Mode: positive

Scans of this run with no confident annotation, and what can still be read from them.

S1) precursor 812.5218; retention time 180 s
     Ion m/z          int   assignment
     89.0598          100    C4H9O2+
    133.0863           54   C6H13O3+
     87.0442           21    C4H7O2+
    177.1125           11   C8H17O4+
    131.0706            5   C6H11O3+
    134.0896            5
     90.0631            4
    175.0968            3
     73.0650            2
Annotation: C36H78NO18+; most likely C36H74O18 as [M+NH4]+. No structure assigned.
Possible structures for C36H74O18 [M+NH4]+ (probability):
  CCC(COCCOCCOCCOCCOCCO)(COCCOCCOCCOCCOCCO)COCCOCCOCCOCCOCCO (30%)
  CCC(COCCOCCOCCOCCO)(COCCOCCOCCOCCO)COCCOCCOCCOCCOCCOCCOCCO (in silico) (5%)
  CCC(CO)(COCCOCCOCCOCCOCCOCCOCCO)COCCOCCOCCOCCOCCOCCOCCOCCO (in silico) (4%)
  none of these (61%)

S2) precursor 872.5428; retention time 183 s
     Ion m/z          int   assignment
     89.0598          100    C4H9O2+
    133.0863           47   C6H13O3+
     87.0442           24    C4H7O2+
    177.1124            7   C8H17O4+
    131.0706            5   C6H11O3+
     90.0631            4
     73.0651            3
    134.0896            3
    117.0912            2
    175.0968            2
Annotation: Likely OCCOCCOCCOCCOCCOCCOCCOCCOCCOCCOCCOCCOCCOCCOCCOCCOCCOCCOCCO (C38H78O20, [M+NH4]+). Likely class: Organooxygen compounds.
Possible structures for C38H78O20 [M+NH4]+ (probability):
  OCCOCCOCCOCCOCCOCCOCCOCCOCCOCCOCCOCCOCCOCCOCCOCCOCCOCCOCCO (73%)
  none of these (27%)

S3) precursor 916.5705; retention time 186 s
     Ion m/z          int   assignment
     89.0598          100    C4H9O2+
    133.0863           41   C6H13O3+
     87.0442           26    C4H7O2+
    177.1125            6   C8H17O4+
    131.0707            5   C6H11O3+
     90.0631            4
     73.0651            3
    134.0895            2
    117.0912            2
     73.0287            2
Annotation: Likely OCCOCCOCCOCCOCCOCCOCCOCCOCCOCCOCCOCCOCCOCCOCCOCCOCCOCCOCCOCCO (C40H82O21, [M+NH4]+).
Possible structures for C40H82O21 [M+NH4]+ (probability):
  OCCOCCOCCOCCOCCOCCOCCOCCOCCOCCOCCOCCOCCOCCOCCOCCOCCOCCOCCOCCO (77%)
  none of these (23%)

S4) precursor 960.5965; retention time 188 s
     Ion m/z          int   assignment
     89.0598          100    C4H9O2+
    133.0863           47   C6H13O3+
     87.0442           26    C4H7O2+
    177.1124           10   C8H17O4+
    131.0707            6   C6H11O3+
     90.0632            4
     73.0651            3
    134.0896            3
     73.0287            2
    175.0968            2
    117.0912            2
    113.0599            2
Annotation: Likely OCCOCCOCCOCCOCCOCCOCCOCCOCCOCCOCCOCCOCCOCCOCCOCCOCCOCCOCCOCCOCCO (C42H86O22, [M+NH4]+). Likely class: Organooxygen compounds.
Possible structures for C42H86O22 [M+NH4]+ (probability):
  OCCOCCOCCOCCOCCOCCOCCOCCOCCOCCOCCOCCOCCOCCOCCOCCOCCOCCOCCOCCOCCO (77%)
  none of these (23%)

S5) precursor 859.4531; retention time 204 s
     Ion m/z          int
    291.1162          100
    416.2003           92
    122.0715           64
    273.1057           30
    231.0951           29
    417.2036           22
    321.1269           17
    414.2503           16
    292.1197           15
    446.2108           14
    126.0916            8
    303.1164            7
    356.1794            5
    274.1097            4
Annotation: Small ions: 126.0916 C7H12NO+, 122.0715 C6H8N3+. No formula scored well. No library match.

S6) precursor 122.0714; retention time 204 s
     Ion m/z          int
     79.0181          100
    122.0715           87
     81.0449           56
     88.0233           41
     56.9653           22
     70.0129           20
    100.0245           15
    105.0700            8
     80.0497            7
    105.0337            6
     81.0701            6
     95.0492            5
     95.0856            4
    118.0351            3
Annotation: Ion formula probably C6H8N3+. This spectrum alone may not be enough to confirm it. Some main peaks are unassigned, so the spectrum may be mixed.

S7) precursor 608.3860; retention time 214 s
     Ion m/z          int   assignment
    317.1497          100
     89.0598           85    C4H9O2+
    133.0862           42   C6H13O3+
    180.1022           31 C10H14NO2+
    301.1548           23
    318.1533           23
     87.0442           13    C4H7O2+
    303.1709           12
    315.1342            7
    124.0760            6
    316.1365            5
    177.1124            5   C8H17O4+
    302.1583            5
     91.8878            5
Annotation: Ion formula probably C26H58NO14+. Likely class: Organooxygen compounds.

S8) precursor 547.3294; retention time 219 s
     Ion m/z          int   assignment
    299.1756          100 C18H23N2O2+
    300.1830           48 C18H24N2O2+•
    301.1914           20 C18H25N2O2+
    424.2603           10 C25H34N3O3+
    426.2748            9 C25H36N3O3+
     89.0597            5
    126.0916            3
    166.0863            3
    547.3259            3 C32H43N4O4+ (precursor)
    423.2499            3
    124.0758            3
     83.0857            3
    285.1586            3
    136.1125            2
Annotation: C32H43N4O4+; most likely C32H42N4O4 as [M+H]+. No structure assigned.

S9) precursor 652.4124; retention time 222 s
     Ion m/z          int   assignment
     89.0598          100    C4H9O2+
    133.0862           50   C6H13O3+
     87.0442           19    C4H7O2+
    177.1127           10   C8H17O4+
    180.1024            6 C10H14NO2+
    166.0870            6  C9H12NO2+
    126.0917            5
    301.1552            5
    168.1024            5  C9H14NO2+
    131.0706            5   C6H11O3+
     73.0652            5     C4H9O+
     91.8882            4
     90.0632            4
    375.8859            4
Annotation: Likely HO-PEG14-OH, OCCOCCOCCOCCOCCOCCOCCOCCOCCOCCOCCOCCOCCOCCO (C28H58O15, [M+NH4]+). Likely class: Organooxygen compounds.
Possible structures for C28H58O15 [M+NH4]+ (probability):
  HO-PEG14-OH, OCCOCCOCCOCCOCCOCCOCCOCCOCCOCCOCCOCCOCCOCCO (82%)
  none of these (18%)

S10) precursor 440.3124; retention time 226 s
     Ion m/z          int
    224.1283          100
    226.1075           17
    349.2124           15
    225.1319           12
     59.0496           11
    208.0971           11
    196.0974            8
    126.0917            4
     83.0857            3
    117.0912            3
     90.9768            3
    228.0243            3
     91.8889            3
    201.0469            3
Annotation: Candidate ion formulas, none certain: C23H42N3O5+ (77% of fragment height). The first would be C23H41N3O5 as [M+H]+. If C23H42N3O5+: fragments: 226.1075 C11H16NO4+, 224.1283 C12H18NO3+, 208.0971 C11H14NO3+, 196.0974 C10H14NO3+, 126.0917 C7H12NO+, 59.0496 C3H7O+. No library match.

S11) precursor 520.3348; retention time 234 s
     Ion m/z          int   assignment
     89.0598          100    C4H9O2+
    133.0863           49   C6H13O3+
    349.2122           39
    350.2160           12
     87.0442           11    C4H7O2+
    332.1868            9
    331.2016            7
    224.1278            7 C12H18NO3+
    286.2191            7
    180.1017            6 C10H14NO2+
    463.8564            5
    216.2156            5
     97.0650            5     C6H9O+
    117.0909            5   C6H13O2+
Annotation: Tentatively undecaethylene glycol, OCCOCCOCCOCCOCCOCCOCCOCCOCCOCCOCCO (C22H46O12, [M+NH4]+). Likely class: Organooxygen compounds.
Possible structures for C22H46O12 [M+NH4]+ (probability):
  undecaethylene glycol, OCCOCCOCCOCCOCCOCCOCCOCCOCCOCCOCCO (53%)
  none of these (47%)

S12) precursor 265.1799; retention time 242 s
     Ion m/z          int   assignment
    122.0715          100
    139.0758           82   C8H11O2+
     95.0856           61     C7H11+
    153.0912           56   C9H13O2+
     81.0700           41      C6H9+
    265.1798           37 C16H25O3+ (precursor)
     67.0546           27      C5H7+
    109.1013           26     C8H13+
    128.9538           20
    144.0481           18
    201.1643           13 C15H21+ (loss of CH2O2 + H2O)
     93.0700           12      C7H9+
    121.1017           12     C9H13+
     83.0856           11     C6H11+
Annotation: Composition C16H25O3+; not identified further.

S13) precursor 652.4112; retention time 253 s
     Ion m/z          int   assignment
     89.0598          100    C4H9O2+
    133.0863           56   C6H13O3+
    177.1124           21   C8H17O4+
    236.1283           21 C13H18NO3+
     87.0442           17    C4H7O2+
    445.6564            9
    361.2142            7
    454.4168            7
    466.2548            7
     88.8782            6
    319.1244            6 C10H23O11+
    455.9728            6
    238.0874            6 C15H12NO2+
    474.8626            6
Annotation: Ion formula probably C28H62NO15+.

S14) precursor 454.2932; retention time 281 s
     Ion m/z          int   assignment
    413.2664          100 C24H38NaO4+ (loss of C2H3N)
    414.2699           24
     89.0598            4
    239.1492            4
    415.2725            3
    109.1013            3
Annotation: Ion formula probably C26H41NNaO4+. Another ion of the same compound would help confirm this.

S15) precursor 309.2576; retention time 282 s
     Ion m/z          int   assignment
    309.2578          100 C23H33+ (precursor)
    145.1016           66    C11H13+
    149.1328           19    C11H17+
     81.0700           15      C6H9+
    107.0858           14     C8H11+
    147.1171           14    C11H15+
    213.1642           13 C16H21+ (loss of C7H12)
     93.0699           12      C7H9+
    119.0858           11     C9H11+
    123.0809           10
     95.0857           10     C7H11+
    159.1169           10    C12H15+
    209.1179            9
    121.1013            9     C9H13+
Annotation: Ion formula probably C23H33+.
